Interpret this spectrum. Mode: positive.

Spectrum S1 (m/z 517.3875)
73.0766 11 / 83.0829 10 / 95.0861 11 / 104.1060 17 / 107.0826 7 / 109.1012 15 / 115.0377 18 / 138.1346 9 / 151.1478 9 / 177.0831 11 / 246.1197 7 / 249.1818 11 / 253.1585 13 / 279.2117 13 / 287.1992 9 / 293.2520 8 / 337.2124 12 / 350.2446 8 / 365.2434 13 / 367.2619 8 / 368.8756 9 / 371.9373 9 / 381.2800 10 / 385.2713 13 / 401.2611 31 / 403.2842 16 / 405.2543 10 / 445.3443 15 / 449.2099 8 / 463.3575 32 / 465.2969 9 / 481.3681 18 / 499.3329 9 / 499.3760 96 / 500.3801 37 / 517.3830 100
Mass differences fit H2O to 499.3760, 2 H2O to 481.3681, 3 H2O to 463.3575. Low-mass fragments fit 151.1478 C11H19+, 109.1012 C8H13+, 104.1060 C5H14NO+, 95.0861 C7H11+, 73.0766 C3H9N2+. No confident formula. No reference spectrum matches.

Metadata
Organism: Homo sapiens
MS platform: 6545 Q-TOF LC/MS
Study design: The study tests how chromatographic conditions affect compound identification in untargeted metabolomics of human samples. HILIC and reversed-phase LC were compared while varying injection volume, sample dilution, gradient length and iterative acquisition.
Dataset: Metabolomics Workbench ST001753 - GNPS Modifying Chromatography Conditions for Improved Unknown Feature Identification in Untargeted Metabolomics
Keywords: GNPS
Repository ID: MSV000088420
